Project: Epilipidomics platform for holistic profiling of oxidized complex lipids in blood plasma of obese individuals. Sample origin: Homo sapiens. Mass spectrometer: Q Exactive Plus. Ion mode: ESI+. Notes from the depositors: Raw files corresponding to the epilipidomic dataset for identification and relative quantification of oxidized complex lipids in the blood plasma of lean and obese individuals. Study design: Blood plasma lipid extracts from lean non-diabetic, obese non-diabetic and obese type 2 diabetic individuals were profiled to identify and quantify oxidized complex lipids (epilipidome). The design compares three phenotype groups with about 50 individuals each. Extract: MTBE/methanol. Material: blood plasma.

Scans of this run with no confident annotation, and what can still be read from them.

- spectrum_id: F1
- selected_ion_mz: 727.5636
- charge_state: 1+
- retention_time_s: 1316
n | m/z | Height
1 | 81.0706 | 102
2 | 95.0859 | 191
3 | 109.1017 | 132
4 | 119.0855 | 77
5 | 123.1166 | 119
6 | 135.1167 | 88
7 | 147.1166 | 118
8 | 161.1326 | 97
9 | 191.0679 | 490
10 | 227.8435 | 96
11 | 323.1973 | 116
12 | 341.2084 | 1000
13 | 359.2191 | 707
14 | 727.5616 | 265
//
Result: Ion formula probably C47H76NaO4+.

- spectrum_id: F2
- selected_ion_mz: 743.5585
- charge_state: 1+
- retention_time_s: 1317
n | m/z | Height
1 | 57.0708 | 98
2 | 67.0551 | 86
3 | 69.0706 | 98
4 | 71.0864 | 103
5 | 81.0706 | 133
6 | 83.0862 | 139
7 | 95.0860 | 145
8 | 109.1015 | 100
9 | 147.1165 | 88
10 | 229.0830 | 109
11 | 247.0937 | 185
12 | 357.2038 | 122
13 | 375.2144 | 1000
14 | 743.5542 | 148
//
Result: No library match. Formula: undetermined. Small ions: 109.1015 C8H13+, 95.0860 C7H11+, 83.0862 C6H11+, 81.0706 C6H9+, 69.0706 C5H9+.

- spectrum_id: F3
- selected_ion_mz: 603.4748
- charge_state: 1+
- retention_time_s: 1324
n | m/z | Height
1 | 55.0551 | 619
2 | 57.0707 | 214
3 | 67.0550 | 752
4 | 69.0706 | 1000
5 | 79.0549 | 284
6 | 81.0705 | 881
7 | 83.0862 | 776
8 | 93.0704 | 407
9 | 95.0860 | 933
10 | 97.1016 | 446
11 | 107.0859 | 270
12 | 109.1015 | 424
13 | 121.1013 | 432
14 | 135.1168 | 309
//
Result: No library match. Formula: undetermined. Small ions: 121.1013 C9H13+, 109.1015 C8H13+, 107.0859 C8H11+, 97.1016 C7H13+, 95.0860 C7H11+, 93.0704 C7H9+, 83.0862 C6H11+, 81.0705 C6H9+, 79.0549 C6H7+, 69.0706 C5H9+.

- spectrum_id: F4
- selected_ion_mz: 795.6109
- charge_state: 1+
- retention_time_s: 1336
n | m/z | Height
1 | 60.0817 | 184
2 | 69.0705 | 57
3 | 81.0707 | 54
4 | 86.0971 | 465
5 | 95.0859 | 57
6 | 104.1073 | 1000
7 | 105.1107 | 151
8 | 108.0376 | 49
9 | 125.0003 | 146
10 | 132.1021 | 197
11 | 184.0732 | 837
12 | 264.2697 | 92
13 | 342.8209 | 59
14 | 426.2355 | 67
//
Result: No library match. Formula: undetermined. Small ions: 132.1021 C6H14NO2+, 104.1073 C5H14NO+, 95.0859 C7H11+, 86.0971 C5H12N+, 69.0705 C5H9+.

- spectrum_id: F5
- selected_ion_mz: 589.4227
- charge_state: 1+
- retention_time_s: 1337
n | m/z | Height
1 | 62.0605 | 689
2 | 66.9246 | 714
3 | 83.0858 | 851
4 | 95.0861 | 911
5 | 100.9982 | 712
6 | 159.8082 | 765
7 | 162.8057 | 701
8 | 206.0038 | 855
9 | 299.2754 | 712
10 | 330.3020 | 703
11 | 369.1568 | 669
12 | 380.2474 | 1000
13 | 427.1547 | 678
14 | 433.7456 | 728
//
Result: Ion formula probably C32H62O7P+. This scan alone may not settle the call.

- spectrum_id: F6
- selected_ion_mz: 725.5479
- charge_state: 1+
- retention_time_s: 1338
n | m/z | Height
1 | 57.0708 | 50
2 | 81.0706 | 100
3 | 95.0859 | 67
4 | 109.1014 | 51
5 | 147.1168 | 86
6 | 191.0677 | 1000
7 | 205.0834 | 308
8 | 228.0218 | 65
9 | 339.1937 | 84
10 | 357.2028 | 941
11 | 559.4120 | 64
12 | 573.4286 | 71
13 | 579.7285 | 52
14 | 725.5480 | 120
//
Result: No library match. Formula: undetermined. Small ions: 109.1014 C8H13+, 95.0859 C7H11+, 81.0706 C6H9+.

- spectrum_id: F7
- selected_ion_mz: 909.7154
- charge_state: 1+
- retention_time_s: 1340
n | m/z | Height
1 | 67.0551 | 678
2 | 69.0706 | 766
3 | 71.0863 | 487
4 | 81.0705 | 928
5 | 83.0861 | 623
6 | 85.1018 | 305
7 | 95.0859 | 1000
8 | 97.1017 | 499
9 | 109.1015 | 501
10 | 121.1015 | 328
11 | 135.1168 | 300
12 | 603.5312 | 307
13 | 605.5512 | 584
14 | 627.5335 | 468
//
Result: Ion formula probably C55H98NaO8+.
Peak assignments: 67.0551 = C5H7+ | 69.0706 = C5H9+ | 71.0863 = C5H11+ | 81.0705 = C6H9+ | 83.0861 = C6H11+ | 85.1018 = C6H13+ | 95.0859 = C7H11+ | 97.1017 = C7H13+ | 109.1015 = C8H13+ | 121.1015 = C9H13+ | 135.1168 = C10H15+ | 627.5335 = C39H72NaO4+

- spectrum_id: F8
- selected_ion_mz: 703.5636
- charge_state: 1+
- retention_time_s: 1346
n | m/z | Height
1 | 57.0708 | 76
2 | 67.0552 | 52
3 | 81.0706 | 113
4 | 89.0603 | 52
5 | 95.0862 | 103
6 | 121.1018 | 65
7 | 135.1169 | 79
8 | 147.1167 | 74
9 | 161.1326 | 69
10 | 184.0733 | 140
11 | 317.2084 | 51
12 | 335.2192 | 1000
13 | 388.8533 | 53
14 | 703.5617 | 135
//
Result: Ion formula probably C45H76NaO4+.

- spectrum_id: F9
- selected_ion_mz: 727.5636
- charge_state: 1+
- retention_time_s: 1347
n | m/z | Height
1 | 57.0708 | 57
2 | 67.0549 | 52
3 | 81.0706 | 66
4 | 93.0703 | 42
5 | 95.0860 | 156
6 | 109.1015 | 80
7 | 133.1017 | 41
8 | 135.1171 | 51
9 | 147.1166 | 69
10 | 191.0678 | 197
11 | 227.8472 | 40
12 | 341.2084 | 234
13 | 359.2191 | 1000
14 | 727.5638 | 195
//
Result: Ion formula probably C47H76NaO4+.

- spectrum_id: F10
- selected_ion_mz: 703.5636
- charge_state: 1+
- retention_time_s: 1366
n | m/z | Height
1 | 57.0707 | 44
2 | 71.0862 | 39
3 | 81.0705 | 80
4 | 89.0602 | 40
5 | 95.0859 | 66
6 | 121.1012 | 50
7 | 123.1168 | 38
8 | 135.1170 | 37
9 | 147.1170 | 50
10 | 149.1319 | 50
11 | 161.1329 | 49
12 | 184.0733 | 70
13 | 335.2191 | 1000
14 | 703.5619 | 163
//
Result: Ion formula probably C45H76NaO4+.

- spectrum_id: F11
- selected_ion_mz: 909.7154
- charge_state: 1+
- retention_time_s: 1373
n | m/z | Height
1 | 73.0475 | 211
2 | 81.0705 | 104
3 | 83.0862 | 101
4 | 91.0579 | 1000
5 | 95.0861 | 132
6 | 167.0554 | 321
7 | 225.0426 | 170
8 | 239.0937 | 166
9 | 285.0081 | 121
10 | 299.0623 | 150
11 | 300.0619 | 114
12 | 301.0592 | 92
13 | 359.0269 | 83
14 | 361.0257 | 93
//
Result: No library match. Formula: undetermined. Small ions: 95.0861 C7H11+, 83.0862 C6H11+, 81.0705 C6H9+.

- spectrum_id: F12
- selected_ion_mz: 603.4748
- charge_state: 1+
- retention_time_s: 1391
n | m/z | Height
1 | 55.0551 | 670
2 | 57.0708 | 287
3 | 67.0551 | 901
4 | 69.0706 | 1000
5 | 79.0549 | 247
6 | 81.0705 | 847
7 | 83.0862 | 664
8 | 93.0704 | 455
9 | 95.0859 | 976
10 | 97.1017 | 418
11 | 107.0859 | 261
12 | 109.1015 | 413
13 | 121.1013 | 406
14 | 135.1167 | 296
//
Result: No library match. Formula: undetermined. Small ions: 121.1013 C9H13+, 109.1015 C8H13+, 107.0859 C8H11+, 97.1017 C7H13+, 95.0859 C7H11+, 93.0704 C7H9+, 83.0862 C6H11+, 81.0705 C6H9+, 79.0549 C6H7+, 69.0706 C5H9+.

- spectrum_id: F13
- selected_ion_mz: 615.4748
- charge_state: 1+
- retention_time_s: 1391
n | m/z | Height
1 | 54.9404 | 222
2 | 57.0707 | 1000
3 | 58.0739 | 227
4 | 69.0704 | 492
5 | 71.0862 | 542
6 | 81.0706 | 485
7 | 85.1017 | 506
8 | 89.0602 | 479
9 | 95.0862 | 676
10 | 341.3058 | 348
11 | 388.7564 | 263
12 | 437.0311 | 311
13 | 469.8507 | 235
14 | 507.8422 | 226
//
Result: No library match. Formula: undetermined. Small ions: 95.0862 C7H11+, 89.0602 C4H9O2+, 85.1017 C6H13+, 81.0706 C6H9+, 71.0862 C5H11+, 69.0704 C5H9+.

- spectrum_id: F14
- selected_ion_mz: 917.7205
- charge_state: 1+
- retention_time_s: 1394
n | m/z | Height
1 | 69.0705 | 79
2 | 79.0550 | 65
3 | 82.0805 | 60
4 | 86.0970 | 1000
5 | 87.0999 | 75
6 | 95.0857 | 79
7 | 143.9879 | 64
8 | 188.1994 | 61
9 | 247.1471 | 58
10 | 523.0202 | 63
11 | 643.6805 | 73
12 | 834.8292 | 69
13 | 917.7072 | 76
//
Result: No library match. Formula: undetermined. Small ions: 95.0857 C7H11+, 86.0970 C5H12N+, 79.0550 C6H7+, 69.0705 C5H9+.

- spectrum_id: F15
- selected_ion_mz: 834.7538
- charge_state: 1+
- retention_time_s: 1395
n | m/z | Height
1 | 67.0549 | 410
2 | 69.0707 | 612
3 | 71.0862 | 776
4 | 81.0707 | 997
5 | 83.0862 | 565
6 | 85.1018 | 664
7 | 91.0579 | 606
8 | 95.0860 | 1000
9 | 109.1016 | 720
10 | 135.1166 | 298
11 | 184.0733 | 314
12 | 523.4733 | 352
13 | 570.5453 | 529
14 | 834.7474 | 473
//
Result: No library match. Formula: undetermined. Small ions: 109.1016 C8H13+, 95.0860 C7H11+, 85.1018 C6H13+, 83.0862 C6H11+, 81.0707 C6H9+, 71.0862 C5H11+, 67.0549 C5H7+.
